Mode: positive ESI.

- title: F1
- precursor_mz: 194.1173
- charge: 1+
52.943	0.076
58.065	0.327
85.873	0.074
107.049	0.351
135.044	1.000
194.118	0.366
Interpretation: Neutral losses: C3H9N to 135.044. Fragments with one fitting formula: 107.049 C7H7O+, 58.065 C3H8N+. Retention time: 627 s. Collision energy 50.

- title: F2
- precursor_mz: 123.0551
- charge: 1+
76.094	0.182
80.050	0.187 "C5H6N+ (HNCO lost)"
96.045	0.071 "C5H6NO+ (HCN lost)"
123.055	1.000 "C6H7N2O+ precursor"
Interpretation: Likely formula C6H6N2O ([M+H]+, ion C6H7N2O+). Estimated probability 0.84. Retention time: 623 s. Collision energy 50.
Possible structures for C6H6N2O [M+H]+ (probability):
- Nicotinamide, NC(=O)c1cccnc1, p=0.49
- Isonicotinamide, NC(=O)c1ccncc1, p=0.14
- 4H-pyrrolo[1,2-e][1,2,5]oxadiazine, C1=NOc2cccn2C1, p=0.04
- something else, p=0.33

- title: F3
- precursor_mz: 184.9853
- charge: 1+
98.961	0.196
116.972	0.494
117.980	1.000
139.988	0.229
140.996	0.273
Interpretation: Reads as inorganic or metal-containing ion. Estimated probability 0.80. Retention time: 625 s. Collision energy 50.

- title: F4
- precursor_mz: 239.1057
70.065	0.142 "C4H8N+"
88.076	0.160 "C4H10NO+"
89.060	0.404 "C4H9O2+"
99.092	0.088 "C5H11N2+"
109.935	0.084
131.118	0.253 "C6H15N2O+"
152.037	0.113 "C4H10NO3S+ (C4H9NO lost)"
239.106	1.000 "C8H19N2O4S+ precursor"
Interpretation: Likely 4-(2-Hydroxyethyl)-1-piperazineethanesulfonic acid, O=S(=O)(O)CCN1CCN(CCO)CC1 (C8H18N2O4S, [M+H]+). Class: Diazinanes. Estimated probability 0.85. Retention time: 625 s. Collision energy 50.
Possible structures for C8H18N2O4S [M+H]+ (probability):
- 4-(2-Hydroxyethyl)-1-piperazineethanesulfonic acid, O=S(=O)(O)CCN1CCN(CCO)CC1, p=0.85
- something else, p=0.15

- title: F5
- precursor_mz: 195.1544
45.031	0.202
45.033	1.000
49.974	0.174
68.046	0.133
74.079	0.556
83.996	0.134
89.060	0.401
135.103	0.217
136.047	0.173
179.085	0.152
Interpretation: No annotation. The spectrum may be mixed. Retention time: 625 s. Collision energy 50.

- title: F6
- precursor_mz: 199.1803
74.096	1.000 "C4H12N+"
91.095	0.292
95.060	0.462 "C5H7N2+"
96.064	0.849
100.076	0.323 "C5H10NO+ (C6H13N lost)"
156.201	0.251
199.181	0.266 "C11H23N2O+ precursor"
Interpretation: Likely formula C11H22N2O ([M+H]+, ion C11H23N2O+). Estimated probability 0.85. The spectrum may be mixed. Retention time: 626 s. Collision energy 50.

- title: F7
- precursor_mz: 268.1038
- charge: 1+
54.905	0.106
106.070	0.126
132.856	0.119
136.062	1.000 "C5H6N5+"
Interpretation: Best ion formula, uncertain: C10H14N5O4+. Estimated probability 0.87. Retention time: 625 s. Collision energy 50.
Possible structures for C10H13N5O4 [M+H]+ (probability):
- 2-(hydroxymethyl)-5-(2-imino-1H-purin-9-yl)oxolane-3,4-diol, N=c1nc2c(c[nH]1)ncn2C1OC(CO)C(O)C1O, p=0.16
- Adenosine, Nc1ncnc2c1ncn2C1OC(CO)C(O)C1O, p=0.06
- 2-(6-aminopurin-9-yl)oxane-3,4,5-triol, Nc1ncnc2c1ncn2C1OCC(O)C(O)C1O, p=0.04
- something else, p=0.74

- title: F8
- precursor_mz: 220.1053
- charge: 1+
117.042	0.143 "C5H6N2Na+"
133.037	0.613 "C5H6N2NaO+ (C4H9NO lost)"
146.069	1.000 "C6H9N3Na+ (C3H6O2 lost)"
161.093	0.348
176.117	0.117
220.106	0.198 "C9H15N3NaO2+ precursor"
Interpretation: Tentatively Hercynine, C[N+](C)(C)C(Cc1cnc[nH]1)C(=O)[O-] (C9H15N3O2, [M+Na]+). Class: Carboxylic acids and derivatives. Estimated probability 0.58. Retention time: 624 s. Collision energy 50.
Possible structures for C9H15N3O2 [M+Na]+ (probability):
- Hercynine, C[N+](C)(C)C(Cc1cnc[nH]1)C(=O)[O-], p=0.58
- something else, p=0.42

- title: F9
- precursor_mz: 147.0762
72.081	0.294 "C4H10N+ (CHNO3 lost)"
73.084	0.165
84.045	1.000 "C4H6NO+ (CH5NO2 lost)"
130.050	0.306 "C5H8NO3+ (NH3 lost)"
Interpretation: Likely Glutamine, NC(=O)CCC(N)C(=O)O (C5H10N2O3, [M+H]+). Class: Carboxylic acids and derivatives. Estimated probability 0.90. Retention time: 623 s. Collision energy 50.
Possible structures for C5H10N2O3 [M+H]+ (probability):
- Glutamine, NC(=O)CCC(N)C(=O)O, p=0.90
- something else, p=0.10

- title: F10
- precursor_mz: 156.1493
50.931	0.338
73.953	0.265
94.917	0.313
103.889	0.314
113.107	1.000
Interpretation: Likely formula C8H17N3 ([M+H]+, ion C8H18N3+). Much of the strong signal is not assigned to this ion. Retention time: 624 s. Collision energy 50.

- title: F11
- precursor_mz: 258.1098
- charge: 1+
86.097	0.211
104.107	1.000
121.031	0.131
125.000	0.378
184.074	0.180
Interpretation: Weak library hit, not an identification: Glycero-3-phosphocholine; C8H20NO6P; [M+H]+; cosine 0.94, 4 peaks. Formula candidates: C8H21NO6P+ 0.82; C10H21KNO4+ 0.08. Under C8H21NO6P+: fragments: 184.074 C5H15NO4P+, 125.000 C2H6O4P+, 104.107 C5H14NO+, 86.097 C5H12N+. Retention time: 624 s. Collision energy 50.

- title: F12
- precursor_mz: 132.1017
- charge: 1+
41.039	0.040 "C3H5+ (C3H9NO2 lost)"
44.049	0.135 "C2H6N+ (C4H8O2 lost)"
69.070	0.082 "C5H9+ (CH5NO2 lost)"
84.081	0.032
86.060	0.046 "C4H8NO+ (C2H6O lost)"
86.096	1.000 "C5H12N+ (CH2O2 lost)"
132.102	0.053 "C6H14NO2+ precursor"
Interpretation: Likely Leucine, CC(C)CC(N)C(=O)O or a close isomer (C6H13NO2, [M+H]+). Estimated probability 0.83. Retention time: 624 s. Collision energy 50.
Possible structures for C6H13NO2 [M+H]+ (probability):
- Leucine, CC(C)CC(N)C(=O)O, p=0.83
- something else, p=0.17

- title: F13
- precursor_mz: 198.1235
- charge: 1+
47.926	0.027
47.985	0.022
60.081	0.276 "C3H10N+ protonated trimethylamine"
68.049	0.098 "C4H6N+"
79.889	0.023
95.060	1.000 "C5H7N2+"
154.134	0.185 "C8H16N3+ (CO2 lost)"
198.124	0.034 "C9H16N3O2+ precursor"
Interpretation: Likely Hercynine, C[N+](C)(C)C(Cc1cnc[nH]1)C(=O)[O-] (C9H15N3O2, [M+H]+). Class: Carboxylic acids and derivatives. Estimated probability 0.71. Retention time: 627 s. Collision energy 50.
Possible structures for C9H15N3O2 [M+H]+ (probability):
- Hercynine, C[N+](C)(C)C(Cc1cnc[nH]1)C(=O)[O-], p=0.71
- something else, p=0.29

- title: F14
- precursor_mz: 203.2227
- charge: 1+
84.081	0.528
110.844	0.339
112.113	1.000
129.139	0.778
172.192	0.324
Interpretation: Likely formula C10H26N4 ([M+H]+, ion C10H27N4+). Retention time: 623 s. Collision energy 50.

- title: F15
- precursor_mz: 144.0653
72.081	1.000 "C4H10N+ (C2O3 lost)"
98.060	0.170 "C5H8NO+ (CH2O2 lost)"
126.056	0.182 "C6H8NO2+ (H2O lost)"
144.066	0.447 "C6H10NO3+ precursor"
Interpretation: Likely formula C6H9NO3 ([M+H]+, ion C6H10NO3+). Estimated probability 0.88. The spectrum may be mixed. Retention time: 625 s. Collision energy 50.
Possible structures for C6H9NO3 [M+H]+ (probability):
- Trimethadione, CN1C(=O)OC(C)(C)C1=O, p=0.23
- something else, p=0.77

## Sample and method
MS platform: Thermo Orbitrap Exploris 240
Run type: pooled QC
Run details: material: Red blood cells; chromatography: HILIC; Atlantis Premier BEH Z-HILIC (100 x 2.1mm, 1.7um)
Dataset: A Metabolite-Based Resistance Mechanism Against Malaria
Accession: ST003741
